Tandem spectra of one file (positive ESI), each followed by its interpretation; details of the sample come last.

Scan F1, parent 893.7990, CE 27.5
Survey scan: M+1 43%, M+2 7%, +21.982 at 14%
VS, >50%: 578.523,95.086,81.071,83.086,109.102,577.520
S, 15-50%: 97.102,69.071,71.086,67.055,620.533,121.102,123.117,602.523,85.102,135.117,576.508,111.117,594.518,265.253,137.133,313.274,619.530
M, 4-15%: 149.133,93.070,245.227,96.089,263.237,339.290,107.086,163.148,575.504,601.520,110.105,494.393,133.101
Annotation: Ion formula C55H106NO7+; adduct and structure open. The selected precursor is its M+1 isotope peak. RT = 18.7 min

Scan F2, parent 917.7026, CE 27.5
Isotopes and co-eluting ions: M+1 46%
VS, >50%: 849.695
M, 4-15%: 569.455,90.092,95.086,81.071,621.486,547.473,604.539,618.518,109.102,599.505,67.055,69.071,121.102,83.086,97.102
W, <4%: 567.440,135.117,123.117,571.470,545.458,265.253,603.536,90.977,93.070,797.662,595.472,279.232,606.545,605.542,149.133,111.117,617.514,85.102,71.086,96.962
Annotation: Ion formula C57H98KO6+; adduct and structure open. This ion alone may not settle the call. RT = 18.7 min

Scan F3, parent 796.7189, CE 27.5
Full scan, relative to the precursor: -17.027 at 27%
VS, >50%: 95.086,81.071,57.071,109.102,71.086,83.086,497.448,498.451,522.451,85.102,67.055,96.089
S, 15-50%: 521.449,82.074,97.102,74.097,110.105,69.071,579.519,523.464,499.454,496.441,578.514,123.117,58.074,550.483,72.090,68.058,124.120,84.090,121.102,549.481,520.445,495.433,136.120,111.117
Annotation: Fragments with one fitting formula: 111.117 C8H15+, 109.102 C8H13+, 97.102 C7H13+, 95.086 C7H11+, 85.102 C6H13+, 83.086 C6H11+, 81.071 C6H9+, 74.097 C4H12N+, 71.086 C5H11+, 69.071 C5H9+, 67.055 C5H7+. RT = 18.7 min

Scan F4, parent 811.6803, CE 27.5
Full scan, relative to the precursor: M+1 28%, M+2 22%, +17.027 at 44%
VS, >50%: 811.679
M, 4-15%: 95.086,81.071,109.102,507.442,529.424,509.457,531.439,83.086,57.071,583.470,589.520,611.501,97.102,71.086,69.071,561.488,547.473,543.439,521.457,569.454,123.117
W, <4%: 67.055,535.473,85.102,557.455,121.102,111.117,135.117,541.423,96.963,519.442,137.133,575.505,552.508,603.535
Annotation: Tentative composition C50H92NaO6+. RT = 18.8 min.
Annotated peaks: 811.679: precursor; 603.535: C37H72NaO4+; 583.470: C36H64NaO4+; 561.488: C34H66NaO4+; 557.455: C34H62NaO4+; 543.439: C33H60NaO4+; 541.423: C33H58NaO4+; 531.439: C32H60NaO4+; 529.424: C32H58NaO4+; 137.133: C10H17+; 111.117: C8H15+; 109.102: C8H13+; 97.102: C7H13+; 95.086: C7H11+; 85.102: C6H13+; 83.086: C6H11+; 81.071: C6H9+; 71.086: C5H11+; 69.071: C5H9+; 67.055: C5H7+; 57.071: C4H9+

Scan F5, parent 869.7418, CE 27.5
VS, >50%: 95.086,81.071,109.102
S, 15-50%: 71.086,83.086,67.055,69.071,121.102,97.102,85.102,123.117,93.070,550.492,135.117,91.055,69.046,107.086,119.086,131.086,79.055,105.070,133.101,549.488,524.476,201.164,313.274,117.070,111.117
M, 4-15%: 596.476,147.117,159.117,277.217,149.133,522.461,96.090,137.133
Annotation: Tentative composition C55H98NO6+. RT = 18.8 min

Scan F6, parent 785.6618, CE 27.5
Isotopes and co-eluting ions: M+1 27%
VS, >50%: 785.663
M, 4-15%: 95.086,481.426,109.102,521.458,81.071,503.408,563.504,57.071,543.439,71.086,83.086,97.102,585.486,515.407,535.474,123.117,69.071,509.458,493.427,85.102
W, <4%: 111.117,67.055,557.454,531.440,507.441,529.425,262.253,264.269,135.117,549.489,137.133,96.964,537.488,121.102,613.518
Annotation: Tentative composition C48H90NaO6+. RT = 18.8 min.
Annotated peaks: 785.663: precursor; 613.518: C38H70NaO4+; 585.486: C36H66NaO4+; 543.439: C33H60NaO4+; 537.488: C32H66NaO4+; 535.474: C34H63O4+; 531.440: C32H60NaO4+; 529.425: C32H58NaO4+; 507.441: C30H60NaO4+; 493.427: C31H57O4+; 137.133: C10H17+; 111.117: C8H15+; 109.102: C8H13+; 97.102: C7H13+; 95.086: C7H11+; 85.102: C6H13+; 83.086: C6H11+; 81.071: C6H9+; 71.086: C5H11+; 69.071: C5H9+; 67.055: C5H7+; 57.071: C4H9+

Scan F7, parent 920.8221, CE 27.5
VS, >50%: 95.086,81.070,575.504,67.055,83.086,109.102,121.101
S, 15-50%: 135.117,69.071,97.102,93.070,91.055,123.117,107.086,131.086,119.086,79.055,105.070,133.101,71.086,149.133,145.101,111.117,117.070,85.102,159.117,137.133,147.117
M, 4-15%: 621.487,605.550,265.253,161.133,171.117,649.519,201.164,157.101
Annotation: Tentative composition C57H108NO7+. The spectrum may be mixed. RT = 18.8 min

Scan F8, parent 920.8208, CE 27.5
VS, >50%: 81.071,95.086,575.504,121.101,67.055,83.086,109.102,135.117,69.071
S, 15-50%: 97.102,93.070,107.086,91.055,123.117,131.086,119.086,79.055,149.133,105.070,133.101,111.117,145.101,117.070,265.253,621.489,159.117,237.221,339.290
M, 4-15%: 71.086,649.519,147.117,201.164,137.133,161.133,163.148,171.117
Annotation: Tentative composition C57H108NO7+. The spectrum may be mixed. RT = 18.7 min

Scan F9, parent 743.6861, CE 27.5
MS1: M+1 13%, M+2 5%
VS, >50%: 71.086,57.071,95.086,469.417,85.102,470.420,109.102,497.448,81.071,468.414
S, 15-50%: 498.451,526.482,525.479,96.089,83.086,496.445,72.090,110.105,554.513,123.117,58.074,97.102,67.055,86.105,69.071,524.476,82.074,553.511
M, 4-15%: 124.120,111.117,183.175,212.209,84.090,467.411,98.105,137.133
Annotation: Fragments with one fitting formula: 137.133 C10H17+, 111.117 C8H15+, 109.102 C8H13+, 97.102 C7H13+, 95.086 C7H11+, 85.102 C6H13+, 83.086 C6H11+, 81.071 C6H9+, 71.086 C5H11+, 69.071 C5H9+, 67.055 C5H7+, 57.071 C4H9+. Candidate ion formulas, none certain: C44H91N2O6+ (score 0.09, explains 54%). RT = 18.7 min

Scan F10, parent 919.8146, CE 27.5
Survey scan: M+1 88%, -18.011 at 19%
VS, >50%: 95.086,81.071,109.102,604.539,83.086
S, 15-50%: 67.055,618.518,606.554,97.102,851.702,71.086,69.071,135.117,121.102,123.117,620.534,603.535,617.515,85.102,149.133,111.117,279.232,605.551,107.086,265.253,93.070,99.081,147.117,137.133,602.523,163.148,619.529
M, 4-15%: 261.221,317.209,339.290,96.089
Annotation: Tentative composition C57H108NO7+. RT = 18.8 min

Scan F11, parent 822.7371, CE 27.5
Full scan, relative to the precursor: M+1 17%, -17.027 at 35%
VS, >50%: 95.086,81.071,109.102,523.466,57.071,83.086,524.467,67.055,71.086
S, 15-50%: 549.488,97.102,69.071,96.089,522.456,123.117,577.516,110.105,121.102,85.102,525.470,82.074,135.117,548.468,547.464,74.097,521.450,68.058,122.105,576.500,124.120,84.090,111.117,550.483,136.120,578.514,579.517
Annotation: Fragments with one fitting formula: 111.117 C8H15+, 109.102 C8H13+, 97.102 C7H13+, 95.086 C7H11+, 85.102 C6H13+, 83.086 C6H11+, 81.071 C6H9+, 74.097 C4H12N+, 71.086 C5H11+, 69.071 C5H9+, 67.055 C5H7+. RT = 18.7 min

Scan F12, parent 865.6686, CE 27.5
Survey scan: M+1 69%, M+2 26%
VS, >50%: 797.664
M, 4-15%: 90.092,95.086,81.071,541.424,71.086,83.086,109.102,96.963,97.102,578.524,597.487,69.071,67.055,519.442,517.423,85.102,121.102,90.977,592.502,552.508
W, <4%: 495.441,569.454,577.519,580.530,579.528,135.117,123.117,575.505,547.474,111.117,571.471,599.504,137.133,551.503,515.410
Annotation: Ion formula C53H94KO6+; adduct and structure open. This ion alone may not settle the call. RT = 18.8 min

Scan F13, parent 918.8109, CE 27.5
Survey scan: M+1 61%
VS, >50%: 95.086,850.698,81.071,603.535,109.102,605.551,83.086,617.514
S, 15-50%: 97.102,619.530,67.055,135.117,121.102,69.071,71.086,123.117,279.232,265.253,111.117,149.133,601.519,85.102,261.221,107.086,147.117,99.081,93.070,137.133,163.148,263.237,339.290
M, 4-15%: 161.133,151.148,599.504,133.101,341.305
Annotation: Tentative composition C57H108NO7+. RT = 18.8 min.
Annotated peaks: 603.535: C39H71O4+; 341.305: C21H41O3+; 163.148: C12H19+; 161.133: C12H17+; 151.148: C11H19+; 149.133: C11H17+; 147.117: C11H15+; 137.133: C10H17+; 133.101: C10H13+; 111.117: C8H15+; 109.102: C8H13+; 107.086: C8H11+; 99.081: C6H11O+; 97.102: C7H13+; 95.086: C7H11+; 93.070: C7H9+; 85.102: C6H13+; 83.086: C6H11+; 81.071: C6H9+; 71.086: C5H11+; 69.071: C5H9+; 67.055: C5H7+

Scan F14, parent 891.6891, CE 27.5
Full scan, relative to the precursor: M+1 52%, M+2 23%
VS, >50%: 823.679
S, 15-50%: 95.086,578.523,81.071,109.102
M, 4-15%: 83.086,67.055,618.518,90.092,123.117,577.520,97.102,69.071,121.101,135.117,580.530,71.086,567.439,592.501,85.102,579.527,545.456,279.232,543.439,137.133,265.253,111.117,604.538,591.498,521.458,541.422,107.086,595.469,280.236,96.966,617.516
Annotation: Ion formula C55H96KO6+; adduct and structure open. Likely class: Glycerolipids. This ion alone may not settle the call. RT = 18.8 min.
Annotated peaks: 618.518: C41H71KO+•; 617.516: C39H69O5+; 578.523: C39H71K+•; 577.520: C37H69O4+; 567.439: C32H64KO5+; 521.458: C33H61O4+; 137.133: C10H17+; 111.117: C8H15+; 109.102: C8H13+; 107.086: C8H11+; 97.102: C7H13+; 95.086: C7H11+; 85.102: C6H13+; 83.086: C6H11+; 81.071: C6H9+; 71.086: C5H11+; 69.071: C5H9+; 67.055: C5H7+

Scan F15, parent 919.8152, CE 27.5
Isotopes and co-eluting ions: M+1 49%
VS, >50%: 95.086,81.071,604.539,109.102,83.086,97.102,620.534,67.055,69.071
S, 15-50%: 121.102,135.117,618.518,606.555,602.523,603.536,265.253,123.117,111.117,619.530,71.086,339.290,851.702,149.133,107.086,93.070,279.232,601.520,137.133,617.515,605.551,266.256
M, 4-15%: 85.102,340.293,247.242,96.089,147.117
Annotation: Tentative composition C57H108NO7+. RT = 18.7 min

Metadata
Organism or sample type: Homo sapiens
Mass spectrometer: Thermo Q Exactive Orbitrap
Clinical group: healthy
Extract: hexane phase (neutral lipids)
Material: adipose tissue
Sample metadata: sample source: Abdominal WAT; chromatography: Reversed phase; Thermo Accucore C18 (150 x 2.1mm,2.6um); extraction phase: HEX
Project: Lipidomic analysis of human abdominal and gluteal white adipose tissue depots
